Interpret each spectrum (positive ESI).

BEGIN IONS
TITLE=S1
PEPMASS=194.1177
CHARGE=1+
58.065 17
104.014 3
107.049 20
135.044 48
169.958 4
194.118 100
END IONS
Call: Losses from the precursor: C3H9N to 135.044. Tentatively (4-carboxyphenyl)methyl-trimethylazanium, C[N+](C)(C)Cc1ccc(C(=O)O)cc1 or a related isomer (C11H16NO2, [M]+). Confidence 0.52. Retention time: 22.4 min.
Candidates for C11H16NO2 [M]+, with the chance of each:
  (4-carboxyphenyl)methyl-trimethylazanium, C[N+](C)(C)Cc1ccc(C(=O)O)cc1, p=0.34
  (3-carboxyphenyl)methyl-trimethylazanium, C[N+](C)(C)Cc1cccc(C(=O)O)c1, p=0.06
  none of these, p=0.60

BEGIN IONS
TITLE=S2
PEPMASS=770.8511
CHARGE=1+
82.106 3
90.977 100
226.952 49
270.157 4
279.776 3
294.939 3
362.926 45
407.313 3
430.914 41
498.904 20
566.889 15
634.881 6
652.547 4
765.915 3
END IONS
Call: Reads as salt cluster ion (C11H7O18F6Na10+). Confidence 0.90. Retention time: 22.4 min.

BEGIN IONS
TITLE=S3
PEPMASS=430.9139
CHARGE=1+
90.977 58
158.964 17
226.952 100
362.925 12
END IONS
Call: Likely inorganic or metal-containing ion. Confidence 0.80. Retention time: 22.4 min.

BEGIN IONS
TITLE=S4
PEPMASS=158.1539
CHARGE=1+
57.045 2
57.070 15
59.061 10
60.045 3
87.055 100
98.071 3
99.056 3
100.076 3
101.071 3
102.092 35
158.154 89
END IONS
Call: Losses from the precursor: C4H8 to 102.092. Ion C9H20NO+, likely [M+H]+ of C9H19NO; structure open. Retention time: 21.9 min.

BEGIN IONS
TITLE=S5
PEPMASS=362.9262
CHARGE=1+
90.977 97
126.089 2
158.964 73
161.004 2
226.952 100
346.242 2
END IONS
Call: Likely inorganic or metal-containing ion. Confidence 0.80. Retention time: 22.4 min.

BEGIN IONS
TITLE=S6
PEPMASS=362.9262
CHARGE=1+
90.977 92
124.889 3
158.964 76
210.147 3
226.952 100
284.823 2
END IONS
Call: Likely inorganic or metal-containing ion. Confidence 0.80. Retention time: 22.5 min.

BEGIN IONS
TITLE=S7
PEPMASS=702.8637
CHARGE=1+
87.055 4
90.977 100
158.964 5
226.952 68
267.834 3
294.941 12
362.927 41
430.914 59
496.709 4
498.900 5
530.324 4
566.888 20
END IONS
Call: Reads as salt cluster ion (C10H10O20Na11+). Confidence 0.89. Retention time: 22.4 min.

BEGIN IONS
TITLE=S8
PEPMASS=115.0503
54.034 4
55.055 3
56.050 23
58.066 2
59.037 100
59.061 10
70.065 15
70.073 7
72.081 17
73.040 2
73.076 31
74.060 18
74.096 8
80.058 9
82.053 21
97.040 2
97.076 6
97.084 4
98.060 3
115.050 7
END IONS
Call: Best ion formula, uncertain: C4H7N2O2+. Confidence 0.62. Retention time: 22.1 min.

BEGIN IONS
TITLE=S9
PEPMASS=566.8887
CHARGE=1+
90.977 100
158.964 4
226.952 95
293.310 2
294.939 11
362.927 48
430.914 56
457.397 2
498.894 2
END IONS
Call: Likely inorganic or metal-containing ion. Confidence 0.80. Retention time: 22.5 min.

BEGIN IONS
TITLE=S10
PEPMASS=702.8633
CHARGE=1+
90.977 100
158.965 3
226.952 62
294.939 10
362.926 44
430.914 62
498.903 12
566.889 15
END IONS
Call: Reads as salt cluster ion (C10H10O20Na11+). Confidence 0.89. Retention time: 22.5 min.

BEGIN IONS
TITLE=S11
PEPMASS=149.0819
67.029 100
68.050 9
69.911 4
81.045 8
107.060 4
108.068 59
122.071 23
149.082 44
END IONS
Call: Losses from the precursor: HCN to 122.071. Assigned ions: 122.071 C6H8N3+, 67.029 C3H3N2+. Ion C7H9N4+, likely [M+H]+ of C7H8N4; structure open. Confidence 0.89. Retention time: 22.0 min.
Candidates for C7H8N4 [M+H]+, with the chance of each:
  (2,6-dimethylpyrimidin-4-yl)cyanamide, Cc1cc(NC#N)nc(C)n1, p=0.15
  5,7-dimethyl-[1,2,4]triazolo[1,5-a]pyrimidine, Cc1cc(C)n2ncnc2n1, p=0.10
  5,7-dimethyl-[1,2,4]triazolo[4,3-c]pyrimidine, Cc1cc2nncn2c(C)n1, p=0.05
  5,7-Dimethyl-[1,2,4]triazolo[4,3-a]pyrimidine, Cc1cc(C)n2cnnc2n1, p=0.03
  none of these, p=0.67

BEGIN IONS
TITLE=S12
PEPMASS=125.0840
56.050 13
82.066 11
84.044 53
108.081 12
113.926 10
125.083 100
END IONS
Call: Fragments with one fitting formula: 108.081 C7H10N+, 84.044 C4H6NO+. No formula scored well. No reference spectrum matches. Retention time: 22.1 min.

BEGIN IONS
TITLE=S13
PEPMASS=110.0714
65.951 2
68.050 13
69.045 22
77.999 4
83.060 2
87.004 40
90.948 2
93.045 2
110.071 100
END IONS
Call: Best ion formula, uncertain: C5H8N3+. Retention time: 22.3 min.

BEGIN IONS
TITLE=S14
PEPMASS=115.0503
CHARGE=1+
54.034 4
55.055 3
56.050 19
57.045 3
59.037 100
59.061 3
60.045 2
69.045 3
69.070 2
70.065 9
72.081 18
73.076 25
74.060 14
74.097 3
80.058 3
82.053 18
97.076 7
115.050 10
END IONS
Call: Best ion formula, uncertain: C4H7N2O2+. Confidence 0.62. Retention time: 21.9 min.

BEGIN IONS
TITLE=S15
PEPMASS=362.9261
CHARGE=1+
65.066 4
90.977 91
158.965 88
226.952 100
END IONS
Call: Likely inorganic or metal-containing ion. Confidence 0.80. Retention time: 22.2 min.

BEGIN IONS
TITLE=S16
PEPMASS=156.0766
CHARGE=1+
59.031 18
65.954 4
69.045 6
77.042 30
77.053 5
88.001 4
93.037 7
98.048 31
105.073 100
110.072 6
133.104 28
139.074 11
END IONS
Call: Best ion formula, uncertain: C6H10N3O2+. This scan alone may not settle the call. Some main peaks are unassigned, so the spectrum may be mixed. Retention time: 21.9 min.

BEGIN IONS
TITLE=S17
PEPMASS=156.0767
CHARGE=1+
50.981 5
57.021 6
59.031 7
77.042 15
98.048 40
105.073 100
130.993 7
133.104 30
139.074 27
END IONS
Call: Best ion formula, uncertain: C6H10N3O2+. This scan alone may not settle the call. Some main peaks are unassigned, so the spectrum may be mixed. Retention time: 22.2 min.

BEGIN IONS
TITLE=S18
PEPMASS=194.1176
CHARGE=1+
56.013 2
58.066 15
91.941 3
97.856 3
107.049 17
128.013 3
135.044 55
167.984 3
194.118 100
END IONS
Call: Losses from the precursor: C3H9N to 135.044. Tentatively (4-carboxyphenyl)methyl-trimethylazanium, C[N+](C)(C)Cc1ccc(C(=O)O)cc1 or a related isomer (C11H16NO2, [M]+). Confidence 0.52. Retention time: 22.5 min.
Candidates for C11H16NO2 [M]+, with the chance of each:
  (4-carboxyphenyl)methyl-trimethylazanium, C[N+](C)(C)Cc1ccc(C(=O)O)cc1, p=0.34
  (3-carboxyphenyl)methyl-trimethylazanium, C[N+](C)(C)Cc1cccc(C(=O)O)c1, p=0.06
  none of these, p=0.60

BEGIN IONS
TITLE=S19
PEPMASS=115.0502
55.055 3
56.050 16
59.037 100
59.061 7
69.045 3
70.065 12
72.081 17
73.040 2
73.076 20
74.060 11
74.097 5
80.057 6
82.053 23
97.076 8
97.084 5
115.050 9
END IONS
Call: Assigned ions: 59.061 C2H7N2+, 56.050 C3H6N+. Best ion formula, uncertain: C4H7N2O2+. Confidence 0.62. Retention time: 22.0 min.

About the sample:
Source: Camellia sinensis
Instrument: Thermo Q-Exactive Focus
Sample: time: 1 years storage; treatment: Dark brick tea; factory: Hunan Baishaxi Tea Factory Co. Ltd; material: dark tea leaves
Dataset: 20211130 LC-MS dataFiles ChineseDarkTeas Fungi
